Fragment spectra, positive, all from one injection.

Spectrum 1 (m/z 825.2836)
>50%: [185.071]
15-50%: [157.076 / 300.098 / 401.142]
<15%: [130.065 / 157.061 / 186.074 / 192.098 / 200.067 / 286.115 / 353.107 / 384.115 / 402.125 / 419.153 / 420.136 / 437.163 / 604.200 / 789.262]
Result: Fragments with one fitting formula: 157.076 C10H9N2+, 157.061 C6H9N2O3+. No formula scored well. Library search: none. Eluted at 1.0 min.

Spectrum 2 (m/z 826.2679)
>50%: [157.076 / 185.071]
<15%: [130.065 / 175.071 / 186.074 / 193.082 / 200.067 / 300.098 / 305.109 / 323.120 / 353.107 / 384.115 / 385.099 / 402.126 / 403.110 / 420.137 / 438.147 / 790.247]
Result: Fragments with one fitting formula: 157.076 C10H9N2+, 130.065 C9H8N+. No formula scored well. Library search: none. Eluted at 1.3 min.

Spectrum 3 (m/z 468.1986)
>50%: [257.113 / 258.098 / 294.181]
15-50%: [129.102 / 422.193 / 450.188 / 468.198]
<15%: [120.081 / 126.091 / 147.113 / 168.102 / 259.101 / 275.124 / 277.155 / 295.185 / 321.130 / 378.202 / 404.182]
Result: Mass differences fit H2O to 450.188, CH2O2 to 422.193, CH2O2 + H2O to 404.182. Tentative formulas, best first: C21H30N3O9+, score 0.60; C22H34N3O4S2+, score 0.13. If right, neutral C21H29N3O9, [M+H]+. Assuming C21H30N3O9+: fragment formulas: 450.188 C21H28N3O8+, 422.193 C20H28N3O7+, 404.182 C20H26N3O6+, 378.202 C19H28N3O5+, 321.130 C12H21N2O8+, 294.181 C15H24N3O3+, 277.155 C15H21N2O3+, 275.124 C11H19N2O6+, 258.098 C11H16NO6+, 257.113 C11H17N2O5+, 168.102 C9H14NO2+, 147.113 C6H15N2O2+, 129.102 C6H13N2O+, 126.091 C7H12NO+, 120.081 C8H10N+. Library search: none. Eluted at 2.2 min.

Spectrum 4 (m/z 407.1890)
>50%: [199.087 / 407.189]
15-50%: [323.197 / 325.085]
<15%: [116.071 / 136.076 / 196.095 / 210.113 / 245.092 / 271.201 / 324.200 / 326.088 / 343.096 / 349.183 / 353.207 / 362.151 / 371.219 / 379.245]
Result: Ion formula probably C17H28N4NaO6+. Another ion of the same compound would help confirm this. Estimated probability 0.50. Eluted at 2.3 min.
Assigned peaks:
- 407.189 C17H28N4NaO6+ (precursor)
- 323.197 C17H27N2O4+ (loss of HN2NaO2)
- 271.201 C14H27N2O3+ (loss of C3HN2NaO3)
- 210.113 C11H16NO3+ (loss of C6H12N3NaO3)
- 199.087 C12H11N2O+
- 196.095 C8H15NNaO3+

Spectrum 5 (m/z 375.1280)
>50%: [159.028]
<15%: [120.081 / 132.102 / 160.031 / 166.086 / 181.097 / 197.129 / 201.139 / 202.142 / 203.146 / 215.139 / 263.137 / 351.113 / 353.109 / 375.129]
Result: Ion formula probably C15H20N4NaO6+. Estimated probability 0.53. Eluted at 2.8 min.
Assigned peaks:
- 375.129 C15H20N4NaO6+ (precursor)
- 263.137 C12H20N2NaO3+ (loss of C3N2O3)
- 201.139 C13H17N2+ (loss of C2H3N2NaO6)
- 197.129 C10H17N2O2+ (loss of C5H3N2NaO4)
- 159.028 C5H4N4NaO+
- 132.102 C6H14NO2+
- 120.081 C8H10N+

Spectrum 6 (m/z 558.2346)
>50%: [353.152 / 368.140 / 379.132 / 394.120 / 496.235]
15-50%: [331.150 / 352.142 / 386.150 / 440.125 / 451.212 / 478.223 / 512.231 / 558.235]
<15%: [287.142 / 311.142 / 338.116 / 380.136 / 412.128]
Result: Mass differences fit CH2O2 to 512.231. No formula scored well. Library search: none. Eluted at 3.5 min.

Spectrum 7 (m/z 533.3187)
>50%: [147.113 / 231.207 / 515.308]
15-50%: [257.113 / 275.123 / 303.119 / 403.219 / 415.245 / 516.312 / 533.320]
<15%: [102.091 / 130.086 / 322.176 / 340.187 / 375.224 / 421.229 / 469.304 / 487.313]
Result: Ion formula probably C24H45N4O9+. Another ion of the same compound would help confirm this. Estimated probability 0.66. Eluted at 3.5 min.
Assigned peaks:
- 533.320 C24H45N4O9+ (precursor)
- 515.308 C24H43N4O8+ (loss of H2O)
- 487.313 C23H43N4O7+ (loss of CH2O2)
- 469.304 C23H41N4O6+ (loss of CH2O2 + H2O)
- 421.229 C17H33N4O8+ (loss of C7H12O)
- 415.245 C20H35N2O7+ (loss of C4H10N2O2)
- 403.219 C17H31N4O7+ (loss of C7H14O2)
- 375.224 C16H31N4O6+ (loss of C8H14O3)
- 340.187 C16H26N3O5+ (loss of C8H19NO4)
- 303.119 C12H19N2O7+
- 275.123 C11H19N2O6+
- 257.113 C11H17N2O5+
- 231.207 C12H27N2O2+
- 147.113 C6H15N2O2+
- 130.086 C6H12NO2+
- 102.091 C5H12NO+

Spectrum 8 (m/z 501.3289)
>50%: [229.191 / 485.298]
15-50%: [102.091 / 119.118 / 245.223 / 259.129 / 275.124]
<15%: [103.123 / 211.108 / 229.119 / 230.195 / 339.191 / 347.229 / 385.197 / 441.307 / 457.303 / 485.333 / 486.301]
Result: Fragments with one fitting formula: 119.118 C5H15N2O+, 103.123 C5H15N2+, 102.091 C5H12NO+. Tentative formulas, best first: C24H45N4O7+, score 0.35. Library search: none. Eluted at 3.9 min.

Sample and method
Source: Bacillus sp. OV752
Instrument: Q Exactive
Preparation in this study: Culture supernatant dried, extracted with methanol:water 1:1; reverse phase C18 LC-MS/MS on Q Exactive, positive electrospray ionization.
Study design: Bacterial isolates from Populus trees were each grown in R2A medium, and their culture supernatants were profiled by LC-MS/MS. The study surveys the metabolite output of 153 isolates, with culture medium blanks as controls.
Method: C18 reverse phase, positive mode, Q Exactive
Extract: methanol-water (1:1)
Medium: R2A
Strain: Bacillus sp. OV752
Material: culture supernatant
Dataset: Populus trees 153 microbial isolates
